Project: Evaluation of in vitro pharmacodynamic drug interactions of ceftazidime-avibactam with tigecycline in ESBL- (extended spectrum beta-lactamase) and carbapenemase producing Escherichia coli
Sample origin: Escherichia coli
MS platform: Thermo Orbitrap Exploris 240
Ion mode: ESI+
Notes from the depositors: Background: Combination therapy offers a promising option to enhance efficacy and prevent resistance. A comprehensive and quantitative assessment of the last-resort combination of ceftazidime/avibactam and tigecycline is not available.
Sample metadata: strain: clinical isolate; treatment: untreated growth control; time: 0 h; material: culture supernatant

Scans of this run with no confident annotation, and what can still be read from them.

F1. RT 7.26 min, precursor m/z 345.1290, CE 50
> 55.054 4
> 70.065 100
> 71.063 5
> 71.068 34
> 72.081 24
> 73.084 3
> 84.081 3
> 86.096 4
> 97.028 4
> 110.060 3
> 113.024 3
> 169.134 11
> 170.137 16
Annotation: Fragments with one fitting formula: 169.134 C9H17N2O+, 72.081 C4H10N+, 70.065 C4H8N+. Commonly read as 70.065 (proline immonium), though other structures fit. The spectrum may be mixed.

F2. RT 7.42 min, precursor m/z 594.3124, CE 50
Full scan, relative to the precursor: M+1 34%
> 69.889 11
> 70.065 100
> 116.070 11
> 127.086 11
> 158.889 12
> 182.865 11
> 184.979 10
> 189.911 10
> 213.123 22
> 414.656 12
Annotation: Fragments with one fitting formula: 127.086 C6H11N2O+, 116.070 C5H10NO2+, 70.065 C4H8N+. Commonly read as 70.065 (proline immonium), though other structures fit. Formula candidates: C28H44N5O9+ 0.14.

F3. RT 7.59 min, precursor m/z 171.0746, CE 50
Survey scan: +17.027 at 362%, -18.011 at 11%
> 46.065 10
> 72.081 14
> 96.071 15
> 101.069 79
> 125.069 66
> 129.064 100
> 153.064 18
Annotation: Losses from the precursor: H2O to 153.064, C2H2O to 129.064, CH2O2 to 125.069. Fragments with one fitting formula: 72.081 C4H10N+, 46.065 C2H8N+.

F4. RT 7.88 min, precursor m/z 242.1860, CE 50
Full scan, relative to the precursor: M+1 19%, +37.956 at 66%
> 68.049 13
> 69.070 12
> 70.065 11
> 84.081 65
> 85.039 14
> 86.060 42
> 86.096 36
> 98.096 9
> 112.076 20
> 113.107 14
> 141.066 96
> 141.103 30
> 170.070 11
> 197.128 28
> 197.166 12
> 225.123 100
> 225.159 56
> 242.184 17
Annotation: Likely formula C12H23N3O2 ([M+H]+, ion C12H24N3O2+). (p = 0.76).
Peaks:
- 242.184: C12H24N3O2+ precursor
- 197.128: C10H17N2O2+ (C2H7N lost)
- 141.103: C7H13N2O+
- 141.066: C6H9N2O2+
- 113.107: C6H13N2+
- 112.076: C6H10NO+
- 98.096: C6H12N+
- 86.096: C5H12N+
- 86.060: C4H8NO+
- 85.039: C3H5N2O+
- 84.081: C5H10N+
- 70.065: C4H8N+
- 69.070: C5H9+
- 68.049: C4H6N+
Candidates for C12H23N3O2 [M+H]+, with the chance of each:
- 3-(4-aminobutyl)-6-(2-methylpropyl)piperazine-2,5-dione, CC(C)CC1NC(=O)C(CCCCN)NC1=O, p=29%
- 3-(4-aminobutyl)-6-[(2S)-butan-2-yl]piperazine-2,5-dione, CCC(C)C1NC(=O)C(CCCCN)NC1=O (in silico), p=9%
- something else, p=62%

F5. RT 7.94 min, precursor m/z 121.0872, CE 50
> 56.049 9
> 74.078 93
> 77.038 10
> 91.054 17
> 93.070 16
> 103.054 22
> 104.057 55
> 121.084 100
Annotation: Fragments with one fitting formula: 93.070 C7H9+, 91.054 C7H7+, 77.038 C6H5+, 56.049 C3H6N+. Commonly read as 91.054 (benzyl or tropylium), though other structures fit.

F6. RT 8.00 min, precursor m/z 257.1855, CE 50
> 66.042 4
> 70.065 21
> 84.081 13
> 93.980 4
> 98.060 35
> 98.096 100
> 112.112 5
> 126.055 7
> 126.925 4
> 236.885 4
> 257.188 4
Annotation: Fragments with one fitting formula: 126.055 C6H8NO2+, 112.112 C7H14N+, 98.096 C6H12N+, 98.060 C5H8NO+, 84.081 C5H10N+, 70.065 C4H8N+. Commonly read as 70.065 (proline immonium), though other structures fit. The spectrum may be mixed.

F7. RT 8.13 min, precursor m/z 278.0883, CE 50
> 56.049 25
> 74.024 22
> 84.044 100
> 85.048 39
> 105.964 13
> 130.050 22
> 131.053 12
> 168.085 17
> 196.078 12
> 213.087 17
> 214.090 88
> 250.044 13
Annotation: Ion formula C10H17N2O5S+; adduct and structure open. The selected precursor is its M+1 isotope peak. (p = 0.95)

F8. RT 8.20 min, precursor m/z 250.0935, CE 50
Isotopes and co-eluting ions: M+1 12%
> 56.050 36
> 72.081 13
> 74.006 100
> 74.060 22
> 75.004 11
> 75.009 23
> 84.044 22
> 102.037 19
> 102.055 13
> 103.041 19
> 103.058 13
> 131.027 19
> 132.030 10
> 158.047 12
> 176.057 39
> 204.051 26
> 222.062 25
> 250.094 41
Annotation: Likely formula C9H16N2O4S ([M+H]+, ion C9H17N2O4S+). The selected precursor is its M+1 isotope peak. (p = 0.75)

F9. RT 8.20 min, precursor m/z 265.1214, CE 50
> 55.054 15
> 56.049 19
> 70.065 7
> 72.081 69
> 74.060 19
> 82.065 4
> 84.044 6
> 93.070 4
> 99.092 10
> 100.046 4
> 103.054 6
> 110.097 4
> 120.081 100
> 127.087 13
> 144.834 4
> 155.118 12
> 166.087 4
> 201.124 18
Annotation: Likely formula C10H20N2O4S ([M+H]+, ion C10H21N2O4S+). (p = 0.89) The spectrum may be mixed.
Peaks:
- 201.124: C9H17N2O3+ (CH4OS lost)
- 155.118: C8H15N2O+
- 127.087: C6H11N2O+
- 120.081: C8H10N+
- 103.054: C8H7+
- 99.092: C5H11N2+
- 84.044: C4H6NO+
- 82.065: C5H8N+
- 74.060: C3H8NO+
- 72.081: C4H10N+
- 70.065: C4H8N+
- 56.049: C3H6N+
- 55.054: C4H7+
Candidates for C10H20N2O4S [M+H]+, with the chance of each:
- CC(C)C(NC(=O)C(N)CCS(C)=O)C(=O)O (in silico), p=15%
- CC(C)C(N)C(=O)NC(CC[S+](C)[O-])C(=O)O, p=9%
- something else, p=76%

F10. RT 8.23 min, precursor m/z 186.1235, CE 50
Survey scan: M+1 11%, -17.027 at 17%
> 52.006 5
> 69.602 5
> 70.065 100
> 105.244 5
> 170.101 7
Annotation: Likely formula C8H15N3O2 ([M+H]+, ion C8H16N3O2+). (p = 0.72).
Peaks:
- 70.065: C4H8N+

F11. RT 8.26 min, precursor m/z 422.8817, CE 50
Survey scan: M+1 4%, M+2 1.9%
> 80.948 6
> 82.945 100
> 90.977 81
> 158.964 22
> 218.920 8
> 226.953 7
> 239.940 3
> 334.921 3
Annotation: Reads as inorganic or metal-containing ion. (p = 0.80)

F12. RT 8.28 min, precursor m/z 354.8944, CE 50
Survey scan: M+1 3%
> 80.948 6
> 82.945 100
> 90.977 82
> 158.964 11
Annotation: Reads as inorganic or metal-containing ion. (p = 0.80)

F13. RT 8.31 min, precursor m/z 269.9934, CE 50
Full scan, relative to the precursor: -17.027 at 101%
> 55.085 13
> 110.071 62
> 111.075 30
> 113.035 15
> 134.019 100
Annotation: Unknown.

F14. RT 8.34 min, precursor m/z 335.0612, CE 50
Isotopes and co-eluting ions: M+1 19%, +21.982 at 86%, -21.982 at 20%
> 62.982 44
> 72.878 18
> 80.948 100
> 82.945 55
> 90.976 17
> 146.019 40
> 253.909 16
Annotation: Reads as inorganic or metal-containing ion. (p = 0.80)

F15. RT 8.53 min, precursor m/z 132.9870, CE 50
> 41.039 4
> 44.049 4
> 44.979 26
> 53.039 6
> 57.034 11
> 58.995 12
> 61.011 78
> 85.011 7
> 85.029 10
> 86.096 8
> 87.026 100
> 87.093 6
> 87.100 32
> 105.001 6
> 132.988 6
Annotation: Probably not a sample metabolite as such: aluminium adduct ion, AlC3H5NOCl+. (p = 0.56) The spectrum may be mixed.

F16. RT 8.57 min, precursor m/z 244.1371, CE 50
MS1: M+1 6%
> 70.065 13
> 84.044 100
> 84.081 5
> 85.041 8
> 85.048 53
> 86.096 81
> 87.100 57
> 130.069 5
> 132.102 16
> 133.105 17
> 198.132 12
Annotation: Likely formula C11H18N2O4 ([M+H]+, ion C11H19N2O4+). The selected precursor is its M+1 isotope peak. (p = 0.72)

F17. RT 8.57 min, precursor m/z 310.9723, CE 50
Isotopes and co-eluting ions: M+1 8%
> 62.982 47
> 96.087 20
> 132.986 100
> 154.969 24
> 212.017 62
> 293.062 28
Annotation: Reads as inorganic or metal-containing ion. (p = 0.80)

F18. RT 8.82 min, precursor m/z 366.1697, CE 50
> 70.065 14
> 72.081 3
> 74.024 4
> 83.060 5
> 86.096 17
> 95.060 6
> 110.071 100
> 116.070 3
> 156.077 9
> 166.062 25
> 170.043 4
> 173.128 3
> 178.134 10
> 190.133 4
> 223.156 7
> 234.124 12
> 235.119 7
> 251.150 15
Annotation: Likely formula C14H27N3O6S ([M+H]+, ion C14H28N3O6S+). Another ion of the same compound would help confirm this. (p = 0.71) The spectrum may be mixed.
Peaks:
- 234.124: C12H16N3O2+
- 178.134: C10H16N3+
- 166.062: C7H8N3O2+
- 156.077: C6H10N3O2+
- 110.071: C5H8N3+
- 95.060: C5H7N2+
- 86.096: C5H12N+
- 83.060: C4H7N2+
- 70.065: C4H8N+

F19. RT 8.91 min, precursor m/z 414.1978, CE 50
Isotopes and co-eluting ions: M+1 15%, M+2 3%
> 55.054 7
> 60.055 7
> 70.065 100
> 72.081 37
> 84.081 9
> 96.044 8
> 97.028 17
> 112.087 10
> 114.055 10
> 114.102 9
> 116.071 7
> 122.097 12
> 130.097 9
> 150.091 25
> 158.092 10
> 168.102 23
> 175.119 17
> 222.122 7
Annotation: Likely formula C17H27N5O7 ([M+H]+, ion C17H28N5O7+). This scan alone may not settle the call. (p = 0.93).
Peaks:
- 175.119: C6H15N4O2+
- 168.102: C9H14NO2+
- 158.092: C6H12N3O2+
- 150.091: C9H12NO+
- 130.097: C5H12N3O+
- 122.097: C8H12N+
- 116.071: C5H10NO2+
- 114.102: C5H12N3+
- 114.055: C5H8NO2+
- 112.087: C5H10N3+
- 97.028: C5H5O2+
- 96.044: C5H6NO+
- 84.081: C5H10N+
- 72.081: C4H10N+
- 70.065: C4H8N+
- 55.054: C4H7+

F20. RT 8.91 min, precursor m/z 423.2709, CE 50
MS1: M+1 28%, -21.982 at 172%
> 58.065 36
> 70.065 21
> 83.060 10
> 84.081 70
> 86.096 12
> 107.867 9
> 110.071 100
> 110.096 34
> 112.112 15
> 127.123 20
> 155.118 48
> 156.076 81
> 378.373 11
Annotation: Fragments with one fitting formula: 156.076 C6H10N3O2+, 155.118 C8H15N2O+, 112.112 C7H14N+, 110.096 C7H12N+, 110.071 C5H8N3+, 86.096 C5H12N+, 84.081 C5H10N+, 70.065 C4H8N+, 58.065 C3H8N+. Commonly read as 110.071 (histidine immonium), 84.081 (lysine or pipecolate immonium), 70.065 (proline immonium), though other structures fit.

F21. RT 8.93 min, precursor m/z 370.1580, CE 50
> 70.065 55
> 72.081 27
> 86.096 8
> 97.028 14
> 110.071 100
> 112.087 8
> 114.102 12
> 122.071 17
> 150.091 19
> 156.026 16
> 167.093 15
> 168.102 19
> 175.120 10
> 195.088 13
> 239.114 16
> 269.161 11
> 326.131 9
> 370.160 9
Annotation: [M+Na]+ of C14H25N3O7; a weak lead is Thr-Ile-Asp, CCC(C)C(NC(=O)C(N)C(C)O)C(=O)NC(CC(=O)O)C(=O)O or something close to it. Class: Polypeptides. Another ion of the same compound would help confirm this. (p = 0.54) The spectrum may be mixed.
Peaks:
- 370.160: C14H25N3NaO7+ precursor
- 239.114: C12H17NO4+•
- 195.088: C10H13NO3+•
- 175.120: C9H16N2Na+
- 168.102: C9H14NO2+
- 156.026: C4H7NNaO4+
- 150.091: C9H12NO+
- 122.071: C6H8N3+
- 114.102: C5H12N3+
- 112.087: C5H10N3+
- 110.071: C5H8N3+
- 97.028: C5H5O2+
- 86.096: C5H12N+
- 72.081: C4H10N+
- 70.065: C4H8N+

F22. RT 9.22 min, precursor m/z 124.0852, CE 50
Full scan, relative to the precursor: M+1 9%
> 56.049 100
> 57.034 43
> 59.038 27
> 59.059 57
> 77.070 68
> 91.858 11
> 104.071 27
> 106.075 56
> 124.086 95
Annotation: Losses from the precursor: H2O to 106.075. Fragments with one fitting formula: 56.049 C3H6N+.

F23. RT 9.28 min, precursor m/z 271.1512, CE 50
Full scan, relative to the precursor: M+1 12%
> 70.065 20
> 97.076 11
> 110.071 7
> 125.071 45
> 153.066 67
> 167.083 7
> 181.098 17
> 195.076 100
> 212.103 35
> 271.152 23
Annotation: Likely formula C10H18N6O3 ([M+H]+, ion C10H19N6O3+). (p = 0.89).
Peaks:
- 271.152: C10H19N6O3+ precursor
- 212.103: C9H14N3O3+ (CH5N3 lost)
- 153.066: C7H9N2O2+
- 125.071: C6H9N2O+
- 110.071: C5H8N3+
- 97.076: C5H9N2+
- 70.065: C4H8N+

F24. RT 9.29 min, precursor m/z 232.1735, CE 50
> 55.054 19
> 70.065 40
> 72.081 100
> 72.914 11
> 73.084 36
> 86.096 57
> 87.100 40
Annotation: [M+H]+ of C11H22N2O3; a weak lead is ValylIsoleucine, CCC(C)C(NC(=O)C(N)C(C)C)C(=O)O or something close to it. The selected precursor is its M+1 isotope peak. (p = 0.51)

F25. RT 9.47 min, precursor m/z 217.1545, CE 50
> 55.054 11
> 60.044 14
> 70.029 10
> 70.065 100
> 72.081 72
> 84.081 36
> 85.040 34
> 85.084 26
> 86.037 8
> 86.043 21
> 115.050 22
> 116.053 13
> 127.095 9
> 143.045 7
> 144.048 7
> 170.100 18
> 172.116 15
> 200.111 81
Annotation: Likely formula C10H20N2O3 ([M+H]+, ion C10H21N2O3+). This scan alone may not settle the call. (p = 0.90) The spectrum may be mixed.
Peaks:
- 115.050: C4H7N2O2+
- 85.040: C3H5N2O+
- 84.081: C5H10N+
- 72.081: C4H10N+
- 70.065: C4H8N+
- 70.029: C3H4NO+
- 60.044: C2H6NO+
- 55.054: C4H7+
Candidates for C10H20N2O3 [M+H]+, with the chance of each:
- Valylvaline, CC(C)C(N)C(=O)NC(C(=O)O)C(C)C, p=14%
- something else, p=86%
